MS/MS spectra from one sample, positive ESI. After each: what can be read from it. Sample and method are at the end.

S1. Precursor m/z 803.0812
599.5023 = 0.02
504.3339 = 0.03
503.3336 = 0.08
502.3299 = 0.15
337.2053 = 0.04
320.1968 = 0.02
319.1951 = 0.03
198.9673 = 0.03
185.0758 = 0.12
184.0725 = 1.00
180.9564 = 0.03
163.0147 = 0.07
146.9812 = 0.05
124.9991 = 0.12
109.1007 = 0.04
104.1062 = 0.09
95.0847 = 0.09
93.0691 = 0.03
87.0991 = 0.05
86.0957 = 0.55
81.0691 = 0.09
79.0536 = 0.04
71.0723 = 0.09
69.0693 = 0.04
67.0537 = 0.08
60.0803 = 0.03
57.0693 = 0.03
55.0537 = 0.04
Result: By mass alone: 104.1062 C5H14NO+, 95.0847 C7H11+, 86.0957 C5H12N+, 81.0691 C6H9+, 67.0537 C5H7+. Elutes at 16.9 min.

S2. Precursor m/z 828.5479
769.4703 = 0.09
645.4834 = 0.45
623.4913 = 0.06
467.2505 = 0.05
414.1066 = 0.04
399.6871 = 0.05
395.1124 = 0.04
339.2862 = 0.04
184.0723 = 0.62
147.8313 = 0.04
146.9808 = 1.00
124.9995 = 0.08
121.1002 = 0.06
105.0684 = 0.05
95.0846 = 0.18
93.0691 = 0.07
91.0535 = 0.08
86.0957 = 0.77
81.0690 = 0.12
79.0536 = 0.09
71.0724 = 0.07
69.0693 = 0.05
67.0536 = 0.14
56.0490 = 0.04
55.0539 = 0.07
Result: C46H80NNaO8P+; most likely C46H80NO8P as [M+Na]+. No structure assigned. Likely class: Glycerophospholipids. Estimated probability 0.83. Elutes at 17.0 min.
Assigned peaks: 55.0539 C4H7+; 56.0490 C3H6N+; 67.0536 C5H7+; 69.0693 C5H9+; 79.0536 C6H7+; 81.0690 C6H9+; 86.0957 C5H12N+; 91.0535 C7H7+; 93.0691 C7H9+; 95.0846 C7H11+; 105.0684 C8H9+; 121.1002 C9H13+; 146.9808 C2H5NaO4P+; 339.2862 C21H39O3+; 467.2505 C23H41NaO6P+; 645.4834 C43H65O4+; 769.4703 C43H71NaO8P+

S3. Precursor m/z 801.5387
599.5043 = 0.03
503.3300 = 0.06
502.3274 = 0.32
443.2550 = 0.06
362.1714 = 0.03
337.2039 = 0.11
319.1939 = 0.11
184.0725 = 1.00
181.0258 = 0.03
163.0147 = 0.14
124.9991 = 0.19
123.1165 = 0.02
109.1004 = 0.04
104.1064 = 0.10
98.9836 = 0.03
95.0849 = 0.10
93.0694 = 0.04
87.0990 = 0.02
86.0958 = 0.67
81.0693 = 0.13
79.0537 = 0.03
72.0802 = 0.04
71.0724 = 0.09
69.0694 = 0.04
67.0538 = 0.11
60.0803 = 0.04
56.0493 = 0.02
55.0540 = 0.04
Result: By mass alone: 104.1064 C5H14NO+, 95.0849 C7H11+, 86.0958 C5H12N+, 81.0693 C6H9+, 67.0538 C5H7+. Elutes at 17.0 min.

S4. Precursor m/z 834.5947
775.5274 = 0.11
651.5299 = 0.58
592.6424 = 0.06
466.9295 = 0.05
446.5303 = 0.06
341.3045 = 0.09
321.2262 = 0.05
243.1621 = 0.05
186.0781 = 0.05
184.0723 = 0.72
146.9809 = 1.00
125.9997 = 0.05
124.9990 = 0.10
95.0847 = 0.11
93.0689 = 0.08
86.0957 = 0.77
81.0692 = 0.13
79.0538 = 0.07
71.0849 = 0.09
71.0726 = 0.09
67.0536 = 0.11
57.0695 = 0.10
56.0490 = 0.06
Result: C46H86NNaO8P+; most likely C46H86NO8P as [M+Na]+. No structure assigned. Likely class: Glycerophospholipids. Estimated probability 0.81. Elutes at 16.9 min.
Assigned peaks: 56.0490 C3H6N+; 57.0695 C4H9+; 67.0536 C5H7+; 71.0849 C5H11+; 79.0538 C6H7+; 81.0692 C6H9+; 86.0957 C5H12N+; 93.0689 C7H9+; 95.0847 C7H11+; 146.9809 C2H5NaO4P+; 651.5299 C43H71O4+

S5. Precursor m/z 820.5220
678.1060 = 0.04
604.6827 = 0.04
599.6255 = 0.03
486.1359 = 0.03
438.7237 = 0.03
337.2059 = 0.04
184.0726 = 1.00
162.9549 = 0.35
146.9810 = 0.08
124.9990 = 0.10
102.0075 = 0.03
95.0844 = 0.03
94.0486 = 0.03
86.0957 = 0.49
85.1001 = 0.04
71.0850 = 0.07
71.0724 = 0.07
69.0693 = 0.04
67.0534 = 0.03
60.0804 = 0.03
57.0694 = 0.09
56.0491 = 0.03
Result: By mass alone: 86.0957 C5H12N+, 71.0850 C5H11+, 57.0694 C4H9+. Elutes at 17.0 min.

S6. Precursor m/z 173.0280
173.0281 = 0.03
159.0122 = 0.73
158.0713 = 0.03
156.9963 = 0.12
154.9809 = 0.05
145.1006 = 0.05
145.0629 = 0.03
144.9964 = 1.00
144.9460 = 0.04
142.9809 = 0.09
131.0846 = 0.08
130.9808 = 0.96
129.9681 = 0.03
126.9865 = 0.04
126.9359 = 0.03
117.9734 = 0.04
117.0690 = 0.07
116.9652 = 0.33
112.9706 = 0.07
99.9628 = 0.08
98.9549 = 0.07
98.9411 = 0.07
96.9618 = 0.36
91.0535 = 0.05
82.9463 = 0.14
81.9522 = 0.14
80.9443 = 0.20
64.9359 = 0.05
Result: Likely inorganic or metal-containing ion. A better scan would help confirm this. Estimated probability 0.78. Elutes at 17.0 min.

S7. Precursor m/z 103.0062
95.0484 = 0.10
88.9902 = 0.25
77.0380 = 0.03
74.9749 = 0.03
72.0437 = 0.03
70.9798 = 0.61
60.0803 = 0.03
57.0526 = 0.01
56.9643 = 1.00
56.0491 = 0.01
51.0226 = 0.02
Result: Probably not a sample metabolite as such: calcium adduct ion, CaC2H7O2+. Estimated probability 0.87. Elutes at 17.0 min.

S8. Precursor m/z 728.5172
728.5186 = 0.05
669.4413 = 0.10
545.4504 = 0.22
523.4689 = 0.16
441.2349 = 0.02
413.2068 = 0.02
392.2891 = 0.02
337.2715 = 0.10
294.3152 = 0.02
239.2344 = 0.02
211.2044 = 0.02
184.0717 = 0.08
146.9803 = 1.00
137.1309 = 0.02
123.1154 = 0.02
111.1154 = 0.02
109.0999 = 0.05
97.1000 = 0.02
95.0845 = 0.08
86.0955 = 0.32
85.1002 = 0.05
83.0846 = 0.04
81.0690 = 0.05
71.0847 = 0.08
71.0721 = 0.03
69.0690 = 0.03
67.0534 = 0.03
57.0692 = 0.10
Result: C38H76NNaO8P+; most likely C38H76NO8P as [M+Na]+. No structure assigned. Likely class: Glycerophospholipids. Estimated probability 0.92. Elutes at 16.9 min.
Assigned peaks: 57.0692 C4H9+; 71.0847 C5H11+; 81.0690 C6H9+; 85.1002 C6H13+; 86.0955 C5H12N+; 95.0845 C7H11+; 109.0999 C8H13+; 146.9803 C2H5NaO4P+; 337.2715 C21H37O3+; 523.4689 C33H63O4+; 545.4504 C33H62NaO4+; 669.4413 C35H67NaO8P+; 728.5186 C38H76NNaO8P+ (precursor)

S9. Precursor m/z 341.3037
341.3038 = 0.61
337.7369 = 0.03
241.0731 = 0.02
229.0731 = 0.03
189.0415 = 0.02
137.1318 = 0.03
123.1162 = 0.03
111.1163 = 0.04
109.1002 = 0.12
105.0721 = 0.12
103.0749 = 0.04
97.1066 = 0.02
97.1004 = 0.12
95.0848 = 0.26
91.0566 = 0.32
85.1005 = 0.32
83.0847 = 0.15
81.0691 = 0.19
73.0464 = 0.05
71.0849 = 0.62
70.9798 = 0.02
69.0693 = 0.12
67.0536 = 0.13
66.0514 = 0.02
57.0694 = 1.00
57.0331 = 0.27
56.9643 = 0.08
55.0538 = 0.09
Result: Probably MG 18:0, C21H42O4, as [M+H-H2O]+. Estimated probability 0.80. Elutes at 17.0 min.
Assigned peaks: 55.0538 C4H7+; 57.0331 C3H5O+; 57.0694 C4H9+; 67.0536 C5H7+; 69.0693 C5H9+; 71.0849 C5H11+; 81.0691 C6H9+; 83.0847 C6H11+; 85.1005 C6H13+; 95.0848 C7H11+; 97.1004 C7H13+; 109.1002 C8H13+; 341.3038 C21H41O3+ (precursor)

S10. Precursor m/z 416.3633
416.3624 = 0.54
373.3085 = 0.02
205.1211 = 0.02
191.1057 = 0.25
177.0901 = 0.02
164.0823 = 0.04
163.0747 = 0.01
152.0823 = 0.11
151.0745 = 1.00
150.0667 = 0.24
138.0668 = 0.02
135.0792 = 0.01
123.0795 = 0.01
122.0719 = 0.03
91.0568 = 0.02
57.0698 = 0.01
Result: Tentative formulas, best first: C24H51NO2P+ 0.12. By mass alone: 151.0745 C9H11O2+. Elutes at 17.0 min.

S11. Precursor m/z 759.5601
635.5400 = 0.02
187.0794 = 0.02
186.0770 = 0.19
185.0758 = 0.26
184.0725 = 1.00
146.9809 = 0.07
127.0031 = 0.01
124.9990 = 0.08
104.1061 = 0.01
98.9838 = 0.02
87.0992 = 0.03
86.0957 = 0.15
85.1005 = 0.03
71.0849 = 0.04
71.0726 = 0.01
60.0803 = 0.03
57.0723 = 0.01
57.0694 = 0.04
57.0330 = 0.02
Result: Best ion formula, uncertain: C39H81N2NaO8P+. This ion alone may not settle the call. Estimated probability 0.50. Elutes at 17.0 min.
Assigned peaks: 57.0694 C4H9+; 86.0957 C5H12N+; 146.9809 C2H5NaO4P+

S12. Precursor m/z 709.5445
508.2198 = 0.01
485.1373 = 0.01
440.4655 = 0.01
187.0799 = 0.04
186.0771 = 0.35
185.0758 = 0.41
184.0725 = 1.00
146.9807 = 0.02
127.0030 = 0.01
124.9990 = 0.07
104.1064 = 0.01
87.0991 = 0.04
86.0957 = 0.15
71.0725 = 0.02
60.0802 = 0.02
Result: Tentative formulas, best first: C37H78N2O8P+ 0.09. By mass alone: 86.0957 C5H12N+. Elutes at 16.9 min.

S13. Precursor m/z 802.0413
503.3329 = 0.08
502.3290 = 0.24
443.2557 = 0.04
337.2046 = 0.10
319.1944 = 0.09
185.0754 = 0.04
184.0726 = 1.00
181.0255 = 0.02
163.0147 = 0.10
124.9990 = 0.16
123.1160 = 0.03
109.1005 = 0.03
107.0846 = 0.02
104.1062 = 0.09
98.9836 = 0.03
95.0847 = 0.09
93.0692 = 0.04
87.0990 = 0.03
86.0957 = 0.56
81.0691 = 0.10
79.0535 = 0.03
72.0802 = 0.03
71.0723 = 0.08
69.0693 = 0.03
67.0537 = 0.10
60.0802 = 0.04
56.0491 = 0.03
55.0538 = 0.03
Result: By mass alone: 104.1062 C5H14NO+, 95.0847 C7H11+, 86.0957 C5H12N+, 81.0691 C6H9+, 67.0537 C5H7+. Elutes at 17.0 min.

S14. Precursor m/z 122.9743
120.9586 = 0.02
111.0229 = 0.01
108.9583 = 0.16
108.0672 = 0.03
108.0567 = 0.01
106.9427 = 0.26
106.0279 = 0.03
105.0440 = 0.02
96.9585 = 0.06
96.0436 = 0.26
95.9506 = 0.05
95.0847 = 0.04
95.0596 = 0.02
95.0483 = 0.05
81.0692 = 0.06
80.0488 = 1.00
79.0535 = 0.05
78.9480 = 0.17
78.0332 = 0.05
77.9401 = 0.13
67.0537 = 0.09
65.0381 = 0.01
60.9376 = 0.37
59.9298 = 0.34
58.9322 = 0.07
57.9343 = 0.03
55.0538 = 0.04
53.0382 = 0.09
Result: Unknown. Elutes at 17.0 min.

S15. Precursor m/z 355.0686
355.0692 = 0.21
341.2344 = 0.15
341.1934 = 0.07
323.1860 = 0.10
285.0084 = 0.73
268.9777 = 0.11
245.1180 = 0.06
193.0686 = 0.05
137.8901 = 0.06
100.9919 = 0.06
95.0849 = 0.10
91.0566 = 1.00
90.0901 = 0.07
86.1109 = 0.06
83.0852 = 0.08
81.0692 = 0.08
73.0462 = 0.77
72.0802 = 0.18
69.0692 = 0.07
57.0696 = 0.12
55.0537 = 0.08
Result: Likely metal adduct ion. Estimated probability 0.97. Elutes at 17.0 min.

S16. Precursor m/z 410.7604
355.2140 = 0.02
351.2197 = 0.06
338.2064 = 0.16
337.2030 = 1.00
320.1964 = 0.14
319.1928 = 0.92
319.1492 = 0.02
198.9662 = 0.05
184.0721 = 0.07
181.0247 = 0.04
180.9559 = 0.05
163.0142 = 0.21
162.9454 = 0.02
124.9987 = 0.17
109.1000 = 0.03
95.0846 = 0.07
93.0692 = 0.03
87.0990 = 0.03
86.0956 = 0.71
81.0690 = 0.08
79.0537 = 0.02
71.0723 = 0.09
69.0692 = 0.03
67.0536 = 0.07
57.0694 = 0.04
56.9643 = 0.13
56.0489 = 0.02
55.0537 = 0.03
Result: By mass alone: 95.0846 C7H11+, 86.0956 C5H12N+, 81.0690 C6H9+, 67.0536 C5H7+. Elutes at 16.9 min.

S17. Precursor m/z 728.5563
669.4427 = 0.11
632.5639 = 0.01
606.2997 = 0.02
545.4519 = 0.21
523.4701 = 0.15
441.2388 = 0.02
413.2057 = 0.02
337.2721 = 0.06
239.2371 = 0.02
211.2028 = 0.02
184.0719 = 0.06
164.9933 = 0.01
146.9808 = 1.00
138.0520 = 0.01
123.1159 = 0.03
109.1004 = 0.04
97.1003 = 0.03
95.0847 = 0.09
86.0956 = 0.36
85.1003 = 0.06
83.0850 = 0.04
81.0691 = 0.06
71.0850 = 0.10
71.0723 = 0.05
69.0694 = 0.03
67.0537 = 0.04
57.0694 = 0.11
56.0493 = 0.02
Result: Ion formula C41H79NO7P+; adduct and structure open. A better scan would help confirm this. Elutes at 17.0 min.

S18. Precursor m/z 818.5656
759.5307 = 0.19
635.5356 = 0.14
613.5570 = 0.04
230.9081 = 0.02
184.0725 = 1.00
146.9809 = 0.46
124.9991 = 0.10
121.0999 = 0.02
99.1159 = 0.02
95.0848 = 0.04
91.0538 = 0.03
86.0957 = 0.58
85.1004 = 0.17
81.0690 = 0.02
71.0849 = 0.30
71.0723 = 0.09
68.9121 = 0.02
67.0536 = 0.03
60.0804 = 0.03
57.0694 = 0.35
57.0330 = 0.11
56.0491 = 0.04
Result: Best ion formula, uncertain: C45H82NNaO8P+. Estimated probability 0.69. Elutes at 16.9 min.
Assigned peaks: 57.0330 C3H5O+; 57.0694 C4H9+; 71.0849 C5H11+; 85.1004 C6H13+; 86.0957 C5H12N+; 95.0848 C7H11+; 146.9809 C2H5NaO4P+; 635.5356 C43H71O3+

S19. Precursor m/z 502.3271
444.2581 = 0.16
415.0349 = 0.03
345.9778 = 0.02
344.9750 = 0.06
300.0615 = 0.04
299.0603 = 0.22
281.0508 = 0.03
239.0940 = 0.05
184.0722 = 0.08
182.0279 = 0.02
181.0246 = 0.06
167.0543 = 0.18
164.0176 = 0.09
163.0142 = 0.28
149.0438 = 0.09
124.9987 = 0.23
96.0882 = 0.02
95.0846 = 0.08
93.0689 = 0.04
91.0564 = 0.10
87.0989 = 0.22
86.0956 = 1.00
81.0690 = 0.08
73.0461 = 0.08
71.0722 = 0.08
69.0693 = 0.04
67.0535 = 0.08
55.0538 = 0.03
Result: Best ion formula, uncertain: C26H49NO6P+. Estimated probability 0.75. Elutes at 17.0 min.
Assigned peaks: 67.0535 C5H7+; 81.0690 C6H9+; 86.0956 C5H12N+; 95.0846 C7H11+; 124.9987 C2H6O4P+; 163.0142 C5H8O4P+; 181.0246 C5H10O5P+; 184.0722 C5H15NO4P+

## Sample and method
Organism or sample type: Homo sapiens
MS platform: Orbitrap Fusion Lumos
Preparation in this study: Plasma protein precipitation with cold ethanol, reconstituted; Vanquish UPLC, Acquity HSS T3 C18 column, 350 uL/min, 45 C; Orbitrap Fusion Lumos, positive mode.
Group: suite 2 material B
Material: plasma (NIST RM 8231 suite)
Extract: cold ethanol protein precipitation
Method: C18 HSS T3, positive mode
Title: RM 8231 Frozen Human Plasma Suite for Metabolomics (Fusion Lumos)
